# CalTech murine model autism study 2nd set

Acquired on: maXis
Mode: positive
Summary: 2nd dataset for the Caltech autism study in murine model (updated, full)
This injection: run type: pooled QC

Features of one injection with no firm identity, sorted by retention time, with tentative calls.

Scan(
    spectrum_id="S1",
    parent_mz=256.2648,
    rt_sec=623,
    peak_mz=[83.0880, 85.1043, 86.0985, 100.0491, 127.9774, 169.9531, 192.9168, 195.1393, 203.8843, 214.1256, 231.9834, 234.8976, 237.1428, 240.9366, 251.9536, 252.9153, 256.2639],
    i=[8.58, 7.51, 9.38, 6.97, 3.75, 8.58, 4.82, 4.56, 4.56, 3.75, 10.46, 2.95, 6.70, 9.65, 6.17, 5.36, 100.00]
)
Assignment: Ion formula probably C16H34NO+. This scan alone may not settle the call.

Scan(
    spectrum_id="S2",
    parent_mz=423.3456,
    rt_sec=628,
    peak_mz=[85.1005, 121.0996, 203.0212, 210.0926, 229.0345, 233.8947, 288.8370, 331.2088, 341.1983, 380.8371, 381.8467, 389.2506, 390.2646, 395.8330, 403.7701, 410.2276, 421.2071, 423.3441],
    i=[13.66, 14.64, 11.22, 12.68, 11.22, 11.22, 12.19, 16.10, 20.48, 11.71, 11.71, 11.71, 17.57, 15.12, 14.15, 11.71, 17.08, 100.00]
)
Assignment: Ion formula probably C24H48NaO4+. Another ion of the same compound would help confirm this. Much of the strong signal is not assigned to this ion.

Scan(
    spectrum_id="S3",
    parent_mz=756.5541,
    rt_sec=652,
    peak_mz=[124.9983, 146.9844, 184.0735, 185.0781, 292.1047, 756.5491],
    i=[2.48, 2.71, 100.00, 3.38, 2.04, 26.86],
    assignment=["", "", "C5H15NO4P+", "", "", "C42H79NO8P+ (precursor)"]
)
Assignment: Ion C42H79NO8P+, likely [M+H]+ of C42H78NO8P; structure open. Likely class: Glycerophospholipids. This scan alone may not settle the call.

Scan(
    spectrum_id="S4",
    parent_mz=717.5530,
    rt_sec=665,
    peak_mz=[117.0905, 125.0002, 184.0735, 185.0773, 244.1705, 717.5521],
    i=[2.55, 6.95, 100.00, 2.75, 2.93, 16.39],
    assignment=["", "C2H6O4P+", "C5H15NO4P+", "", "", "C39H78N2O7P+ (precursor)"]
)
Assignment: Ion formula probably C39H78N2O7P+.

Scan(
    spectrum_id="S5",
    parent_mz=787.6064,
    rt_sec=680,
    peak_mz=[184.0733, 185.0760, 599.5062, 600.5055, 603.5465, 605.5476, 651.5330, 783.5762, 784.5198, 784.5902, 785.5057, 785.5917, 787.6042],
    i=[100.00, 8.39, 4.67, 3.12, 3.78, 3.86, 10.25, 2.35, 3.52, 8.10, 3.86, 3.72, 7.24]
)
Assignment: Ion formula C44H85NO8P+; adduct and structure open. Likely class: Glycerophospholipids. What was isolated is the M+1 isotope of that ion.

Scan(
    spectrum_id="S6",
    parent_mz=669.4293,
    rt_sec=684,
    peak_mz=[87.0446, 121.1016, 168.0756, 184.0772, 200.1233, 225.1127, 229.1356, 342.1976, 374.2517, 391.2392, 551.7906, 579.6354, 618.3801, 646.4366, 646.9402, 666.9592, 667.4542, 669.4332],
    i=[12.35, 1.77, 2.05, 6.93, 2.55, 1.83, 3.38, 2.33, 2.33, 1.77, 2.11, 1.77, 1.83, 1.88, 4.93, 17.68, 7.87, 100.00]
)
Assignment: Low-mass fragments fit 121.1016 C9H13+, 87.0446 C4H7O2+.

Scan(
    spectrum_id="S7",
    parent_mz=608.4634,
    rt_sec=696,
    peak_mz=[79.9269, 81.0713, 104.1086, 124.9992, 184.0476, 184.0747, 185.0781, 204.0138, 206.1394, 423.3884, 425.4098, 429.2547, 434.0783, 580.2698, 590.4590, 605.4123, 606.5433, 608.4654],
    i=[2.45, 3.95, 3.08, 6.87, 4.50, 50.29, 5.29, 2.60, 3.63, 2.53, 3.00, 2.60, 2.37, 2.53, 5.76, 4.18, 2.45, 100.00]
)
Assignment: Ion formula C32H67NO7P+; adduct and structure open.

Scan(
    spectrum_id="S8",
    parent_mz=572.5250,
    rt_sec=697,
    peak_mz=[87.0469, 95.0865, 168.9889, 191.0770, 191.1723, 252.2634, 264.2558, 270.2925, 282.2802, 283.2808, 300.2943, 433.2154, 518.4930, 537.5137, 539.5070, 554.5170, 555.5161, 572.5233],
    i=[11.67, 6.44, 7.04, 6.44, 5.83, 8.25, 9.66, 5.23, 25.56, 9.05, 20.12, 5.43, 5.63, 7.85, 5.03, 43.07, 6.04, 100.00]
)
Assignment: Probably Cer 34:0;O4, C34H69NO5, as [M+H]+.

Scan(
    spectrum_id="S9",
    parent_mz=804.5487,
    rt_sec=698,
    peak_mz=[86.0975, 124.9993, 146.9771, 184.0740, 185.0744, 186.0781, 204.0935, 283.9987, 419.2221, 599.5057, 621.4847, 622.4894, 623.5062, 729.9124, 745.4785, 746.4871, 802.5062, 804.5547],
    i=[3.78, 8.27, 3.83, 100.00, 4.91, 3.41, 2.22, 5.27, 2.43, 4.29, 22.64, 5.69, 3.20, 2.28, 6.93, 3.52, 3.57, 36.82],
    assignment=["", "C2H6O4P+", "", "C5H15NO4P+", "", "", "", "", "", "C39H67O4+", "C34H70O7P+", "", "", "", "C43H70O8P+", "", "", "C46H79NO8P+ (precursor)"]
)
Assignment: Ion C46H79NO8P+, likely [M+H]+ of C46H78NO8P; structure open. Likely class: Glycerophospholipids.

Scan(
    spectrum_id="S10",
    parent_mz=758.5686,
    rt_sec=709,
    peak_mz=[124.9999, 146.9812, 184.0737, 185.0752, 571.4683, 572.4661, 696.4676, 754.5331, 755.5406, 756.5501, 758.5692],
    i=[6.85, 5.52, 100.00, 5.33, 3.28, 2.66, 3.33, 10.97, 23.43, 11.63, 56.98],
    assignment=["C2H6O4P+", "", "C5H15NO4P+", "", "", "", "", "", "", "", "C42H81NO8P+ (precursor)"]
)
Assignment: Probably PC 34:2, C42H80NO8P, as [M+H]+. This scan alone may not settle the call.

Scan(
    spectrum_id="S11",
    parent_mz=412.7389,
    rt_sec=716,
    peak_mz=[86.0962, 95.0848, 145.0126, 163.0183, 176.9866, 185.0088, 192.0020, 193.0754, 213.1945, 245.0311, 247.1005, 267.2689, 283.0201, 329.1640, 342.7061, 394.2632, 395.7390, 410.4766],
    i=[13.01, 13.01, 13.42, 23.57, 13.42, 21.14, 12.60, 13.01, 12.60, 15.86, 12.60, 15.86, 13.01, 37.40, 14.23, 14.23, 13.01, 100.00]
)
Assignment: Low-mass fragments fit 95.0848 C7H11+, 86.0962 C5H12N+.

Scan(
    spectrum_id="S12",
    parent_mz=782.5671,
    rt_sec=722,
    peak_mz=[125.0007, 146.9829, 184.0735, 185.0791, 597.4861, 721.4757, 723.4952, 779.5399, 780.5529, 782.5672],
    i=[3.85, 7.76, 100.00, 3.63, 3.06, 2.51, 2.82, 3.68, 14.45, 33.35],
    assignment=["", "", "C5H15NO4P+", "", "", "", "", "", "", "C44H81NO8P+ (precursor)"]
)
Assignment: Ion formula probably C44H81NO8P+. Likely class: Glycerophospholipids.

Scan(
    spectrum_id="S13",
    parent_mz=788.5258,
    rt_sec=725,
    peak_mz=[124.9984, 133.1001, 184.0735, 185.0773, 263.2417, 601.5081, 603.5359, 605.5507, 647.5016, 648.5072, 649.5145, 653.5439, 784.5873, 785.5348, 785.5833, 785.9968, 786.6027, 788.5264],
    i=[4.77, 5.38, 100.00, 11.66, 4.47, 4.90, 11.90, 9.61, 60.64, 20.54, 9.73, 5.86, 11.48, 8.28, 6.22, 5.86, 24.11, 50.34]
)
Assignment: Ion formula C45H75NO8P+; adduct and structure open.

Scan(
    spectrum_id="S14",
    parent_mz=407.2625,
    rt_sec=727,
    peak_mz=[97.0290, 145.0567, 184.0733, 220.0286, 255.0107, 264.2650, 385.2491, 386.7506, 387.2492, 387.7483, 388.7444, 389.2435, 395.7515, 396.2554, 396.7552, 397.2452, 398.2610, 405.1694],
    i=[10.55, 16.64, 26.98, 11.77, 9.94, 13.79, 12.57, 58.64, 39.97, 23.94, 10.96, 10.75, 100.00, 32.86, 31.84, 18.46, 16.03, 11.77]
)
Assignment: Low-mass fragments fit 97.0290 C5H5O2+.

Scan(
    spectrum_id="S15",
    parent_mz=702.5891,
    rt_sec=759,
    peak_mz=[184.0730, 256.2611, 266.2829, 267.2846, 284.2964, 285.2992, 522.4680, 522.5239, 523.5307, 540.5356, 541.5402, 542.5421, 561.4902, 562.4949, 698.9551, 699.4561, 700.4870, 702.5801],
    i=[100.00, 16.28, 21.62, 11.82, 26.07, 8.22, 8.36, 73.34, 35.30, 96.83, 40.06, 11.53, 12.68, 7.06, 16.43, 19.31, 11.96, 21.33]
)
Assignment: Mass differences fit C6H10O5 to 540.5356, C6H12O6 to 522.5239.

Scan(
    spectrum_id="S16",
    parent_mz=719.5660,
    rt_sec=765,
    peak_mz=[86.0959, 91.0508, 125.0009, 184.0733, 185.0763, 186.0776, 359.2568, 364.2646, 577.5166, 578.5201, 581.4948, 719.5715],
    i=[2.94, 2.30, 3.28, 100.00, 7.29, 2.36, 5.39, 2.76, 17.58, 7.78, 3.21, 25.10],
    assignment=["", "", "", "C5H15NO4P+", "", "", "C23H35O3+", "", "", "", "", "C39H80N2O7P+ (precursor)"]
)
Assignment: Ion C39H80N2O7P+, likely [M+H]+ of C39H79N2O7P; structure open. This scan alone may not settle the call.

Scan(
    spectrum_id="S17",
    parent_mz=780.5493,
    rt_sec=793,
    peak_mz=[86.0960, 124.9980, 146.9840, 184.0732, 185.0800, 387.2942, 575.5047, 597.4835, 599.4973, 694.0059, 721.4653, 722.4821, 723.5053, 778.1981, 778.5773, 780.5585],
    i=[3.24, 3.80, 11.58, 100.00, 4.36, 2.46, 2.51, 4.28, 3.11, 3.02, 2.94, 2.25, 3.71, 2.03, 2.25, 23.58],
    assignment=["", "", "C4H4O4P+", "", "C9H13O4+", "", "", "", "", "", "", "", "", "", "", "C42H80NNaO8P+ (precursor)"]
)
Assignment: Ion formula probably C42H80NNaO8P+. Likely class: Glycerophospholipids.

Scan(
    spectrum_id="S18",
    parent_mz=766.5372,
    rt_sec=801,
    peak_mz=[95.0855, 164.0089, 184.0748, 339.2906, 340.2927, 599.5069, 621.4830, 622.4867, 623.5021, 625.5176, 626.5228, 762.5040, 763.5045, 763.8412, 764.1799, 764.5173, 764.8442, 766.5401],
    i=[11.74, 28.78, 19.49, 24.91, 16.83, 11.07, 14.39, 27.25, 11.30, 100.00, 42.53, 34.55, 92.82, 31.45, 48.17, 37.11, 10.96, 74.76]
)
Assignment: Ion formula probably C43H77NO8P+.

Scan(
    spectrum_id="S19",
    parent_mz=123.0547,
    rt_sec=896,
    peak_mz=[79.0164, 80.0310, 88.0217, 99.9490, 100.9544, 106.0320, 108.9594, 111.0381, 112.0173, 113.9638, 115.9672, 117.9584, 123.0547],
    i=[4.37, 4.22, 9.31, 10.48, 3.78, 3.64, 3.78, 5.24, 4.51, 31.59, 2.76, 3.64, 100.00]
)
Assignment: Ion formula probably C6H7N2O+. This scan alone may not settle the call.

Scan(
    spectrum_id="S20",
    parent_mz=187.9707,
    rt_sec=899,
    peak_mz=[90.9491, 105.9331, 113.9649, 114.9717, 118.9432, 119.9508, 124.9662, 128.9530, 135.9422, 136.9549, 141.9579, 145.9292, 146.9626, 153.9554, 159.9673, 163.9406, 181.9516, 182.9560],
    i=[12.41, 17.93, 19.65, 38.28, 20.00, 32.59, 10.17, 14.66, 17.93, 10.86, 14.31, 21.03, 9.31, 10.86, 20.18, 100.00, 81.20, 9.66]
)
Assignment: Reads as inorganic or metal-containing ion.

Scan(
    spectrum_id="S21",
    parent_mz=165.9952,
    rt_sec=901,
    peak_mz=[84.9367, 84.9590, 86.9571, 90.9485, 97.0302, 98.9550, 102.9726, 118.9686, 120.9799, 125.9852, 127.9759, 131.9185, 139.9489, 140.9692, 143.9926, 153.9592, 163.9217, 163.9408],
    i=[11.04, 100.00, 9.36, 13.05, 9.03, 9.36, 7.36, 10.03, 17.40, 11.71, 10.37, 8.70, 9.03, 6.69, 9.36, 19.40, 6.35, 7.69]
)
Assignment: Reads as inorganic or metal-containing ion.

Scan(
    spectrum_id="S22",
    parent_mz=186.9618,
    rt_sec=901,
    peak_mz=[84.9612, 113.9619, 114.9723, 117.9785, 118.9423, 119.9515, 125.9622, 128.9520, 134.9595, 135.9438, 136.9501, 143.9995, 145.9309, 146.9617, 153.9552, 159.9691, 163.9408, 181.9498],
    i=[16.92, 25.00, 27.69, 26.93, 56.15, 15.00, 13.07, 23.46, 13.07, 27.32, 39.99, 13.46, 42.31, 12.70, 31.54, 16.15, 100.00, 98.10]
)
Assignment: Reads as inorganic or metal-containing ion.
